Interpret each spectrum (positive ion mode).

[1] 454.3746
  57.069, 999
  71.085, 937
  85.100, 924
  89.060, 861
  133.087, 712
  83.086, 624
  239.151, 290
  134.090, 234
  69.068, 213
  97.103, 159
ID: Fragments with one fitting formula: 89.060 C4H9O2+, 83.086 C6H11+, 71.085 C5H11+, 57.069 C4H9+. No confident formula. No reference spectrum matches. tR 916 s.

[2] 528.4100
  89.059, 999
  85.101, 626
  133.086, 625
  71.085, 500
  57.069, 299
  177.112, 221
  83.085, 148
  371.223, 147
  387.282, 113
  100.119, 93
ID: Tentatively CCCCCCCCCCOCCOCCOCCOCCOCCOCCOCCOCCO or a related isomer (C26H54O9, [M+NH4]+). Class: Organooxygen compounds. (p = 0.69). tR 896 s.
Peak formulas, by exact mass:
  57.069 C4H9+
  71.085 C5H11+
  83.085 C6H11+
  85.101 C6H13+
  89.059 C4H9O2+
  133.086 C6H13O3+
  177.112 C8H17O4+
Candidates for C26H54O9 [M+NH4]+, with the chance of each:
  69% CCCCCCCCCCOCCOCCOCCOCCOCCOCCOCCOCCO
  31% not listed

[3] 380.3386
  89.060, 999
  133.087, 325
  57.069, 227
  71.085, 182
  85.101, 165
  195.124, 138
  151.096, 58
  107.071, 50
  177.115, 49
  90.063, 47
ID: [M+NH4]+ of C20H42O5; probably 3,6,9,12-Tetraoxatetracosan-1-ol, CCCCCCCCCCCCOCCOCCOCCOCCO or a near isomer. (p = 0.79). tR 971 s.
Peak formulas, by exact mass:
  57.069 C4H9+
  71.085 C5H11+
  85.101 C6H13+
  151.096 C6H15O4+
  195.124 C8H19O5+
Candidates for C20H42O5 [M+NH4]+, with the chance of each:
  79% 3,6,9,12-Tetraoxatetracosan-1-ol, CCCCCCCCCCCCOCCOCCOCCOCCO
  5% 2-[2-[2-[2-(5-methylundecoxy)ethoxy]ethoxy]ethoxy]ethanol, CCCCCCC(C)CCCCOCCOCCOCCOCCO
  16% not listed

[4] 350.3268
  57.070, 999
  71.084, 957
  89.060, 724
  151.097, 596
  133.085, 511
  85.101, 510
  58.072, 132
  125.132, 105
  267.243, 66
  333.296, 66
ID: Tentatively 2-[2-(2-tridecoxyethoxy)ethoxy]ethanol, CCCCCCCCCCCCCOCCOCCOCCO or a related isomer (C19H40O4, [M+NH4]+). Class: Organooxygen compounds. (p = 0.58). tR 961 s.
Peak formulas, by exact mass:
  57.070 C4H9+
  71.084 C5H11+
  85.101 C6H13+
  125.132 C9H17+
  151.097 C6H15O4+
Candidates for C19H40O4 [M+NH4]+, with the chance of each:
  58% 2-[2-(2-tridecoxyethoxy)ethoxy]ethanol, CCCCCCCCCCCCCOCCOCCOCCO
  7% 2-[2-[2-(11-methyldodecoxy)ethoxy]ethoxy]ethanol, CC(C)CCCCCCCCCCOCCOCCOCCO
  35% not listed

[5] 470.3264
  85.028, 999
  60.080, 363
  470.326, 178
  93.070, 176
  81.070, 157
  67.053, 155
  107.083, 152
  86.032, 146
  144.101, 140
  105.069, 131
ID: Tentatively the lipid CAR 22:7 (C29H43NO4, [M+H]+). (p = 0.73). tR 888 s.
Peak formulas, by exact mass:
  60.080 C3H10N+
  81.070 C6H9+
  85.028 C4H5O2+
  93.070 C7H9+
  144.101 C7H14NO2+
  470.326 C29H44NO4+ (precursor)

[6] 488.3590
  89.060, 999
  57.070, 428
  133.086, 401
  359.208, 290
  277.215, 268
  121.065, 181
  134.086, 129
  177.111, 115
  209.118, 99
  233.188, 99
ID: [M+NH4]+ of C26H46O7, probably CC(C)(C)CC(C)(C)c1ccc(OCCOCCOCCOCCOCCOCCO)cc1. Class: Benzene and substituted derivatives. (p = 0.75). tR 911 s.
Peak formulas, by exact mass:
  57.070 C4H9+ (*C(C)(C)C)
  121.065 C8H9O+
  359.208 C18H31O7+ (*c1ccc(OCCOCCOCCOCCOCCOCCO)cc1)
Candidates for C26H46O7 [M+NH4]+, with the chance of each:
  75% CC(C)(C)CC(C)(C)c1ccc(OCCOCCOCCOCCOCCOCCO)cc1
  25% not listed

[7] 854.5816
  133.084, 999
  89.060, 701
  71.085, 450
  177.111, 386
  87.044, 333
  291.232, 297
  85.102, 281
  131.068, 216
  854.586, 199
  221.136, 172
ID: Ion formula C43H84NO15+; adduct and structure open. (p = 0.93). tR 927 s.
Peak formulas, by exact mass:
  71.085 C5H11+
  85.102 C6H13+
  87.044 C4H7O2+
  89.060 C4H9O2+
  177.111 C8H17O4+
  291.232 C19H31O2+
  854.586 C43H84NO15+ (precursor)

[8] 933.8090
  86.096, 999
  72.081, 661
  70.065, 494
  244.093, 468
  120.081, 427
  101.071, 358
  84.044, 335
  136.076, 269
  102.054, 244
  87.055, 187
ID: Fragments with one fitting formula: 120.081 C8H10N+, 102.054 C4H8NO2+, 101.071 C4H9N2O+, 87.055 C3H7N2O+, 86.096 C5H12N+, 84.044 C4H6NO+, 72.081 C4H10N+, 70.065 C4H8N+. No confident formula. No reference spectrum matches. tR 752 s.

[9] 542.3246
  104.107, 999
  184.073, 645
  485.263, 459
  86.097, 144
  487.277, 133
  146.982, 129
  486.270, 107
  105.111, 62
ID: Probably LPC 20:5, C28H48NO7P, as [M+H]+. (p = 0.76). tR 983 s.
Peak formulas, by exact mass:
  86.097 C5H12N+
  104.107 C5H14NO+
  184.073 C5H15NO4P+
  485.263 C25H42O7P+

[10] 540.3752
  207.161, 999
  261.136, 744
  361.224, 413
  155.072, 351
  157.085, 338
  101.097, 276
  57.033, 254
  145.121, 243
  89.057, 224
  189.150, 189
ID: Best ion formula, uncertain: C26H54NO10+. This spectrum alone may not be enough to confirm it. (p = 0.51). tR 894 s.
Peak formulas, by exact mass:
  57.033 C3H5O+
  101.097 C6H13O+
  157.085 C8H13O3+
  189.150 C13H19N+•
  207.161 C13H21NO+•
  261.136 C15H19NO3+•

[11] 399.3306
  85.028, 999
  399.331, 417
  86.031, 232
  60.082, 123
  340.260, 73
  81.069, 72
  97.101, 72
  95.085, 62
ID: Best ion formula, uncertain: C23H44NO4+. The selected precursor is its M+1 isotope peak. (p = 0.54). tR 900 s.

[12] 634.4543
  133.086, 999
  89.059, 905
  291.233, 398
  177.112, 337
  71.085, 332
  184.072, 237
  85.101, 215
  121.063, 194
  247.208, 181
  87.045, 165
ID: [M+NH4]+ of C33H60O10; best candidate, uncertain: Nonoxynol-9, CCCCCCCCCc1ccc(OCCOCCOCCOCCOCCOCCOCCOCCOCCO)cc1. (p = 0.53). tR 931 s.
Peak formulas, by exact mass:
  71.085 C5H11+
  85.101 C6H13+
  89.059 C4H9O2+
  133.086 C6H13O3+
  177.112 C8H17O4+
Candidates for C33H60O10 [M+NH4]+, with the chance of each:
  53% Nonoxynol-9, CCCCCCCCCc1ccc(OCCOCCOCCOCCOCCOCCOCCOCCOCCO)cc1
  8% CCCCCCC(C)(C)c1ccc(OCCOCCOCCOCCOCCOCCOCCOCCOCCO)cc1
  6% CCC(C)CC(C)(CC)c1ccc(OCCOCCOCCOCCOCCOCCOCCOCCOCCO)cc1
  6% CCC(C)CCC(CC)c1ccc(OCCOCCOCCOCCOCCOCCOCCOCCOCCO)cc1
  27% not listed

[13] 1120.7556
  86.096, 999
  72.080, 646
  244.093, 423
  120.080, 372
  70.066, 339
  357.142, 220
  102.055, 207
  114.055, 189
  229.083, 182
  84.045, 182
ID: Fragments with one fitting formula: 120.080 C8H10N+, 114.055 C5H8NO2+, 102.055 C4H8NO2+, 86.096 C5H12N+, 72.080 C4H10N+, 70.066 C4H8N+. No confident formula. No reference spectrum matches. tR 755 s.

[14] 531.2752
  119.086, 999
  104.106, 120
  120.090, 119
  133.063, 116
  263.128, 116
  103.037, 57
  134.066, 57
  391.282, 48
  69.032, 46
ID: Fragments with one fitting formula: 119.086 C9H11+, 104.106 C5H14NO+. No confident formula. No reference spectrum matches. tR 970 s.

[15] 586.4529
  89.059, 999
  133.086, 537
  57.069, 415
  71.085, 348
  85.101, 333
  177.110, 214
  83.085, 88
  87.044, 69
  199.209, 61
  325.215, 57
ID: Tentatively CCCCCCCCCCCOCCOCCOCCOCCOCCOCCOCCOCCOCCO or a related isomer (C29H60O10, [M+NH4]+). Class: Organooxygen compounds. (p = 0.60). tR 915 s.
Peak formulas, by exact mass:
  57.069 C4H9+
  71.085 C5H11+
  83.085 C6H11+
  85.101 C6H13+
  87.044 C4H7O2+
  89.059 C4H9O2+
  133.086 C6H13O3+
Candidates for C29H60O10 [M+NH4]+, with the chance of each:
  60% CCCCCCCCCCCOCCOCCOCCOCCOCCOCCOCCOCCOCCO
  40% not listed

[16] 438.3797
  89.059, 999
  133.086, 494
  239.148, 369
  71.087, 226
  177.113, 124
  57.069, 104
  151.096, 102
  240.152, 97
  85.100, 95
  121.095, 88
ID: Ion C23H52NO6+, likely [M+NH4]+ of C23H48O6; structure open. Class: Organooxygen compounds. (p = 0.85). tR 992 s.
Peak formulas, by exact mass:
  57.069 C4H9+
  85.100 C6H13+
  151.096 C6H15O4+
  239.148 C10H23O6+
Candidates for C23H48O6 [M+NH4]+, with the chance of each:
  13% 2-[2-[2-[2-(2-tridecoxyethoxy)ethoxy]ethoxy]ethoxy]ethanol, CCCCCCCCCCCCCOCCOCCOCCOCCOCCO
  8% CCCCCCCCCCCC(C)OCCOCCOCCOCCOCCO (in silico)
  3% CCCCCCCC(CCCCC)OCCOCCOCCOCCOCCO
  76% not listed

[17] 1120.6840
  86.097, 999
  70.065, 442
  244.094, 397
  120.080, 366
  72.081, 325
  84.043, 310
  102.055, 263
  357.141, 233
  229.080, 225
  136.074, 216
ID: Fragments with one fitting formula: 120.080 C8H10N+, 102.055 C4H8NO2+, 86.097 C5H12N+, 72.081 C4H10N+, 70.065 C4H8N+. No confident formula. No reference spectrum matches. tR 776 s.

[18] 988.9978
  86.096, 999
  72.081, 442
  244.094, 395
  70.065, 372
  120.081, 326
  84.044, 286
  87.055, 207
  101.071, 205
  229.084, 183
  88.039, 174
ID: Fragments with one fitting formula: 120.081 C8H10N+, 101.071 C4H9N2O+, 88.039 C3H6NO2+, 87.055 C3H7N2O+, 86.096 C5H12N+, 84.044 C4H6NO+, 72.081 C4H10N+, 70.065 C4H8N+. No confident formula. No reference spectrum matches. tR 756 s.

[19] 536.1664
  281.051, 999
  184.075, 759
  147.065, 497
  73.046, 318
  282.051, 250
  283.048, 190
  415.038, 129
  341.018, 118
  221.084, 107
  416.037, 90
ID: Likely siloxane background ion. (p = 0.95). tR 1116 s.

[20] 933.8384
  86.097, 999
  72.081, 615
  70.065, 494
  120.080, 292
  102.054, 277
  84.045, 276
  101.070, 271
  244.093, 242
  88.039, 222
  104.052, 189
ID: Fragments with one fitting formula: 120.080 C8H10N+, 101.070 C4H9N2O+, 88.039 C3H6NO2+, 86.097 C5H12N+, 84.045 C4H6NO+, 72.081 C4H10N+, 70.065 C4H8N+. No confident formula. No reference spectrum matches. tR 760 s.

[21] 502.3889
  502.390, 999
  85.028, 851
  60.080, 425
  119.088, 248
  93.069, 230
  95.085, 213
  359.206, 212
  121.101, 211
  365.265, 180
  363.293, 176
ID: Best ion formula, uncertain: C31H52NO4+. (p = 0.80). tR 946 s.
Peak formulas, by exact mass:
  60.080 C3H10N+
  85.028 C4H5O2+
  93.069 C7H9+
  95.085 C7H11+
  121.101 C9H13+
  502.390 C31H52NO4+ (precursor)

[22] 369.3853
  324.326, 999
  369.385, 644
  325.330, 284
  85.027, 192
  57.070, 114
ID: [M+H]+ of C23H48N2O; probably Stearamidopropyl dimethylamine, CCCCCCCCCCCCCCCCCC(=O)NCCCN(C)C or a near isomer. Class: Fatty Acyls. (p = 0.75). tR 979 s.
Peak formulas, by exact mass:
  57.070 C4H9+
  324.326 C21H42NO+
  369.385 C23H49N2O+ (precursor)
Candidates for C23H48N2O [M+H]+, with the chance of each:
  75% Stearamidopropyl dimethylamine, CCCCCCCCCCCCCCCCCC(=O)NCCCN(C)C
  3% N-[3-(dimethylamino)propyl]-16-methylheptadecanamide, CC(C)CCCCCCCCCCCCCCC(=O)NCCCN(C)C
  22% not listed

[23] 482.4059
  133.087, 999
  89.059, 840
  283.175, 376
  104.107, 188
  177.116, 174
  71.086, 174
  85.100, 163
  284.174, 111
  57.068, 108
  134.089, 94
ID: Ion C25H56NO7+, likely [M+NH4]+ of C25H52O7; structure open. (p = 0.71). tR 989 s.
Peak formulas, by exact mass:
  71.086 C5H11+
  85.100 C6H13+
  177.116 C11H15NO+•
  283.175 C12H27O7+
Candidates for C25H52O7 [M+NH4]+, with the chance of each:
  12% CCCCCCCCCCCCCOCCOCCOCCOCCOCCOCCO
  6% CCCCCCCCCCCC(C)OCCOCCOCCOCCOCCOCCO (in silico)
  4% CCCCCCCC(CCCCC)OCCOCCOCCOCCOCCOCCO
  78% not listed

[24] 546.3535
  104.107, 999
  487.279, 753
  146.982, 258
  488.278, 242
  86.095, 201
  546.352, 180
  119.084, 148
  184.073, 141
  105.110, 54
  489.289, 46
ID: Ion C26H54NNaO7P+, likely [M+Na]+ of C26H54NO7P; structure open. (p = 0.94). tR 983 s.
Peak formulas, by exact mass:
  86.095 C5H12N+
  104.107 C5H14NO+
  146.982 C2H5NaO4P+
  487.279 C23H45NaO7P+
  546.352 C26H54NNaO7P+ (precursor)

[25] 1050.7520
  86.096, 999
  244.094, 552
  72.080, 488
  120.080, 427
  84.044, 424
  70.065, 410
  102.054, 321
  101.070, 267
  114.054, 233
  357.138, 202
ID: Fragments with one fitting formula: 120.080 C8H10N+, 101.070 C4H9N2O+, 86.096 C5H12N+, 84.044 C4H6NO+, 72.080 C4H10N+, 70.065 C4H8N+. No confident formula. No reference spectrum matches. tR 754 s.

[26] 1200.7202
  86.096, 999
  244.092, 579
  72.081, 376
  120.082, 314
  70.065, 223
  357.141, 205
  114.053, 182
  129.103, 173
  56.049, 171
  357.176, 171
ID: Fragments with one fitting formula: 86.096 C5H12N+, 72.081 C4H10N+, 70.065 C4H8N+, 56.049 C3H6N+. No confident formula. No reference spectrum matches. tR 759 s.

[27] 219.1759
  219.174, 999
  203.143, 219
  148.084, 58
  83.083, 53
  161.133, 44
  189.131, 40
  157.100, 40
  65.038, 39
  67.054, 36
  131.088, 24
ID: Best ion formula, uncertain: C15H23O+. (p = 0.76). tR 783 s.
Peak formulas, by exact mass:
  65.038 C5H5+
  67.054 C5H7+
  161.133 C12H17+
  203.143 C14H19O+
  219.174 C15H23O+ (precursor)

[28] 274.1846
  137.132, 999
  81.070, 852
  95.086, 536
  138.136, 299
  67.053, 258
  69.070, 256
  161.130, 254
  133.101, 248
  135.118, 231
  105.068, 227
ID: Best ion formula, uncertain: C14H28NO2S+. (p = 0.71). tR 799 s.
Peak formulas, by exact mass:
  69.070 C5H9+
  81.070 C6H9+
  95.086 C7H11+
  133.101 C10H13+
  137.132 C10H17+

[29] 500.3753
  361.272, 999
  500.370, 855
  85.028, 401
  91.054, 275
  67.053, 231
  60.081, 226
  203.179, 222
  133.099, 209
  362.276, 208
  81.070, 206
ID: Tentatively the lipid CAR 24:6 (C31H50NO4, [M]+). (p = 0.55). tR 919 s.
Peak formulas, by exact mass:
  60.081 C3H10N+
  67.053 C5H7+
  81.070 C6H9+
  85.028 C4H5O2+
  91.054 C7H7+
  203.179 C15H23+
  361.272 C23H37O3+
  500.370 C31H50NO4+ (precursor)

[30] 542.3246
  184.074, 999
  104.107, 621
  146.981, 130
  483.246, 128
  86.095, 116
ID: Probably LPC 20:5, C28H48NO7P, as [M+H]+. (p = 0.80). tR 1355 s.
Peak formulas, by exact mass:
  86.095 C5H12N+
  104.107 C5H14NO+
  184.074 C5H15NO4P+

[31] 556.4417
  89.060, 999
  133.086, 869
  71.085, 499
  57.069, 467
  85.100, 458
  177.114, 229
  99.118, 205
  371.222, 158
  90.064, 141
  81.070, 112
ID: Ion formula C28H62NO9+; adduct and structure open. Class: Organooxygen compounds. A better scan would help confirm this. (p = 0.98). tR 936 s.
Peak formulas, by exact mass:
  57.069 C4H9+
  71.085 C5H11+
  81.070 C6H9+
  89.060 C4H9O2+
  133.086 C6H13O3+
  177.114 C11H15NO+•

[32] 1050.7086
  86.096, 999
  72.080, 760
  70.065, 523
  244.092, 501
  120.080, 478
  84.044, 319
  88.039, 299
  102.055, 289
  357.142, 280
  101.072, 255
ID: Tentatively CCCCCCCCCCCCCC1CC(=O)NC(CCC(=O)O)C(=O)NC(CC(C)C)C(=O)NC(CC(C)C)C(=O)NC(CC(C)C)C(=O)NC(CC(=O)O)C(=O)NC(CC(C)C)C(=O)NC(C(C)C)C(=O)O1 or a related isomer (C54H95N7O13, [M+H]+). (p = 0.50). tR 779 s.
Peak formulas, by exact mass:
  70.065 C4H8N+
  72.080 C4H10N+
  84.044 C4H6NO+
  86.096 C5H12N+
  88.039 C3H6NO2+
  102.055 C4H8NO2+
  244.092 C9H14N3O5+

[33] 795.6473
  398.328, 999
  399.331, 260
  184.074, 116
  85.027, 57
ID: Probably CAR 16:1, C23H43NO4, as [2M+H]+. This ion alone may not settle the call. (p = 0.79). tR 890 s.
Peak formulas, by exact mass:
  85.027 C4H5O2+

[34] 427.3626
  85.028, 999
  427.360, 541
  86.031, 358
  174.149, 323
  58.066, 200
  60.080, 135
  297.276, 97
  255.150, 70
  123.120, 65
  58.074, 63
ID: Fragments with one fitting formula: 174.149 C9H20NO2+, 85.028 C4H5O2+, 60.080 C3H10N+, 58.066 C3H8N+. No confident formula. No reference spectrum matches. tR 956 s.

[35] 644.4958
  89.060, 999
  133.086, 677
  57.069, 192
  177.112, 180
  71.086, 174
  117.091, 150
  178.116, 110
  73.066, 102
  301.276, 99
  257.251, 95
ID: Tentatively CCCCCCCCCCCCOCCOCCOCCOCCOCCOCCOCCOCCOCCOCCO or a related isomer (C32H66O11, [M+NH4]+). Class: Organooxygen compounds. (p = 0.51). tR 960 s.
Peak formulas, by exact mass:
  57.069 C4H9+
  71.086 C5H11+
  89.060 C4H9O2+
  117.091 C6H13O2+
  133.086 C6H13O3+
  177.112 C8H17O4+
Candidates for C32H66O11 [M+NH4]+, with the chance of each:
  51% CCCCCCCCCCCCOCCOCCOCCOCCOCCOCCOCCOCCOCCOCCO
  49% not listed

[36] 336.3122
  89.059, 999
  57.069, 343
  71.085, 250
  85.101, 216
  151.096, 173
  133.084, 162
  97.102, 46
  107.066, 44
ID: [M+NH4]+ of C18H38O4; probably Triethylene Glycol Monododecyl Ether, CCCCCCCCCCCCOCCOCCOCCO or a near isomer. Class: Organooxygen compounds. (p = 0.77). tR 969 s.
Peak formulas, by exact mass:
  57.069 C4H9+
  71.085 C5H11+
  85.101 C6H13+
  97.102 C7H13+
  151.096 C6H15O4+
Candidates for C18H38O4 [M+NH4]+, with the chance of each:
  77% Triethylene Glycol Monododecyl Ether, CCCCCCCCCCCCOCCOCCOCCO
  3% 2-[2-[2-(10-methylundecoxy)ethoxy]ethoxy]ethanol, CC(C)CCCCCCCCCOCCOCCOCCO
  20% not listed

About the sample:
Species: Homo sapiens
Mass spectrometer: 6545 Q-TOF LC/MS
Run details: material: lung cancer cell lysate; strain: A549
Title: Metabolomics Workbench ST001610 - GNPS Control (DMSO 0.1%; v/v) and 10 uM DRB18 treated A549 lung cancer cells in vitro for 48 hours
